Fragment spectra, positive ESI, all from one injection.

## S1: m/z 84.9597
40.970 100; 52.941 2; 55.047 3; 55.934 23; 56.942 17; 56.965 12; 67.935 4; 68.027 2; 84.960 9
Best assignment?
Reads as inorganic or metal-containing ion. Confidence 0.80.

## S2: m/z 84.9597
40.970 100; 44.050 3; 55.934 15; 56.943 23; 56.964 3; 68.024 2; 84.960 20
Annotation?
Reads as inorganic or metal-containing ion. Confidence 0.80.

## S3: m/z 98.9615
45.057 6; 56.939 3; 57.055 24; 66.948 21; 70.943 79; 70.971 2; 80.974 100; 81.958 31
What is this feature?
Reads as inorganic or metal-containing ion. A better scan would help confirm this. Confidence 0.78.

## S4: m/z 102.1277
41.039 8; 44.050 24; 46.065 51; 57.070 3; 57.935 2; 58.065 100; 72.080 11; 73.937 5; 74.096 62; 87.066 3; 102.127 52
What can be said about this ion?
[M+H]+ of C6H15N, probably Triethylamine, CCN(CC)CC. Likely class: Organonitrogen compounds. Confidence 0.80.
Structure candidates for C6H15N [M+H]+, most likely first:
  80% Triethylamine, CCN(CC)CC
  20% something else
Fragment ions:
  41.039: C3H5+
  44.050: C2H6N+
  46.065: C2H8N+
  58.065: C3H8N+
  72.080: C4H10N+
  74.096: C4H12N+
  102.127: C6H16N+ precursor

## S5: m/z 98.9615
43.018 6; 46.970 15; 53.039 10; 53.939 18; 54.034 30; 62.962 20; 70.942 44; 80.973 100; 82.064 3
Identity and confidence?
Reads as inorganic or metal-containing ion. Confidence 0.80.

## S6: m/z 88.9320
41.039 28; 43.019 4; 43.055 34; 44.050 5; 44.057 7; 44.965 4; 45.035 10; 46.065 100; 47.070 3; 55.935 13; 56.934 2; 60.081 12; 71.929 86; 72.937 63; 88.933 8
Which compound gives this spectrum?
Likely iron adduct ion: FeHO2+. Confidence 0.97.

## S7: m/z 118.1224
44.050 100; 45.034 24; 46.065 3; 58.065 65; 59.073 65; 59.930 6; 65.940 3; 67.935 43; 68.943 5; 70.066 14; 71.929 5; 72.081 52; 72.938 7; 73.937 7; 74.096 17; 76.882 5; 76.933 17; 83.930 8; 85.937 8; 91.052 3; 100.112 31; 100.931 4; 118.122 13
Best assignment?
[M+H]+ of C6H15NO, probably N,N-Diethylethanolamine, CCN(CC)CCO. Confidence 0.77.
Structure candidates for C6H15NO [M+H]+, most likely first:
  77% N,N-Diethylethanolamine, CCN(CC)CCO
  23% something else
Fragment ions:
  44.050: C2H6N+
  45.034: C2H5O+
  58.065: C3H8N+
  72.081: C4H10N+
  74.096: C4H12N+
  100.112: C6H14N+
  118.122: C6H16NO+ precursor

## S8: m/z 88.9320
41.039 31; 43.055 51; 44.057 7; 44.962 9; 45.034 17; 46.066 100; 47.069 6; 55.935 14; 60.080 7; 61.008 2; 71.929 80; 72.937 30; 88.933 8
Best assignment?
Likely iron adduct ion: FeHO2+. Confidence 0.97.

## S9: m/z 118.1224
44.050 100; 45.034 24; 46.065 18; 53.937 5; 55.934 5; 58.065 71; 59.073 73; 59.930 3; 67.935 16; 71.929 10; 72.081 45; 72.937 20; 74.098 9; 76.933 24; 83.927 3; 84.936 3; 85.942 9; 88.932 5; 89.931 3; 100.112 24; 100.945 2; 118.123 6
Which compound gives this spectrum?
[M+H]+ of C6H15NO, probably N,N-Diethylethanolamine, CCN(CC)CCO. Likely class: Organonitrogen compounds. Confidence 0.78.
Structure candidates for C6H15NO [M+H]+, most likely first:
  78% N,N-Diethylethanolamine, CCN(CC)CCO
  22% something else
Fragment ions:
  44.050: C2H6N+
  45.034: C2H5O+
  46.065: C2H8N+
  58.065: C3H8N+
  72.081: C4H10N+
  100.112: C6H14N+
  118.123: C6H16NO+ precursor

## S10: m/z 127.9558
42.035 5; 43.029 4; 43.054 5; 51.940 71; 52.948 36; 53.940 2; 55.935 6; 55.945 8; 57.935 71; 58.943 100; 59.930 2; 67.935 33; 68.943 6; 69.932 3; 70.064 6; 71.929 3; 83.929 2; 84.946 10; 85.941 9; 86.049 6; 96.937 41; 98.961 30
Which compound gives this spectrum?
Reads as inorganic or metal-containing ion. Confidence 0.80.

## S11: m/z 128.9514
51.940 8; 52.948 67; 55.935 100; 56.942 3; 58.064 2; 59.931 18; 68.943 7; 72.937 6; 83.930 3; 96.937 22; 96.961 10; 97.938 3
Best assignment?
Reads as inorganic or metal-containing ion. Confidence 0.80.

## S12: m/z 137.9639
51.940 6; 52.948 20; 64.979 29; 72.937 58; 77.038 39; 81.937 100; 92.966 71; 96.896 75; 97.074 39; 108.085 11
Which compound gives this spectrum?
Reads as inorganic or metal-containing ion. Confidence 0.65.

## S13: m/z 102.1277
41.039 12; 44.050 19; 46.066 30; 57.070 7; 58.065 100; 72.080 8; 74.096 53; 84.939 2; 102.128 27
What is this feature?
[M+H]+ of C6H15N, probably Triethylamine, CCN(CC)CC. Confidence 0.80.
Structure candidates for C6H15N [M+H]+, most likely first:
  80% Triethylamine, CCN(CC)CC
  20% something else
Fragment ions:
  41.039: C3H5+
  44.050: C2H6N+
  46.066: C2H8N+
  57.070: C4H9+
  58.065: C3H8N+
  72.080: C4H10N+
  74.096: C4H12N+
  102.128: C6H16N+ precursor

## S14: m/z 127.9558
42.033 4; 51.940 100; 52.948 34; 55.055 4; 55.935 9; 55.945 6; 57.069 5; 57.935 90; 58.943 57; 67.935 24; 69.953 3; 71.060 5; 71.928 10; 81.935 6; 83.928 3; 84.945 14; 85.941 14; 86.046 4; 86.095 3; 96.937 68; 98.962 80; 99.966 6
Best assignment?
Reads as inorganic or metal-containing ion. Confidence 0.80.

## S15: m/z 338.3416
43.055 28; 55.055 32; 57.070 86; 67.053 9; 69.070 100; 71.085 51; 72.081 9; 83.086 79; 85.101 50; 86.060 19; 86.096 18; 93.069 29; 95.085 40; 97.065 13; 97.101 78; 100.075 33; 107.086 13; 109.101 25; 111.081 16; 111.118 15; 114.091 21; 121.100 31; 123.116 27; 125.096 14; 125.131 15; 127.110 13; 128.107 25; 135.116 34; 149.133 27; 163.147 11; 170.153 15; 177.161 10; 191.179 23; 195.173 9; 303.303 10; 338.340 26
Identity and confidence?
A weak lead: FA 22:1 amide, C22H43NO, [M+H]+. Confidence 0.57.
Fragment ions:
  55.055: C4H7+
  57.070: C4H9+
  69.070: C5H9+
  71.085: C5H11+
  72.081: C4H10N+
  83.086: C6H11+
  85.101: C6H13+
  86.060: C4H8NO+
  86.096: C5H12N+
  95.085: C7H11+
  97.065: C6H9O+
  97.101: C7H13+
  100.075: C5H10NO+
  107.086: C8H11+
  109.101: C8H13+
  111.081: C7H11O+
  111.118: C8H15+
  114.091: C6H12NO+
  123.116: C9H15+
  125.096: C8H13O+
  128.107: C7H14NO+
  135.116: C10H15+
  149.133: C11H17+
  170.153: C10H20NO+
  195.173: C13H23O+
  338.340: C22H44NO+ precursor

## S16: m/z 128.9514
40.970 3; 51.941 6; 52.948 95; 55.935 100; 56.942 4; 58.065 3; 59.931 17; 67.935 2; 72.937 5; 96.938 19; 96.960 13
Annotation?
Reads as inorganic or metal-containing ion. Confidence 0.80.

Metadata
Species: Homo sapiens
Acquired on: 6545 Q-TOF LC/MS
Dose: 05 uL injection
Data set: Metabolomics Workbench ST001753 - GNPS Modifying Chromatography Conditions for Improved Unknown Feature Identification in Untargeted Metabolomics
Tags: GNPS
MassIVE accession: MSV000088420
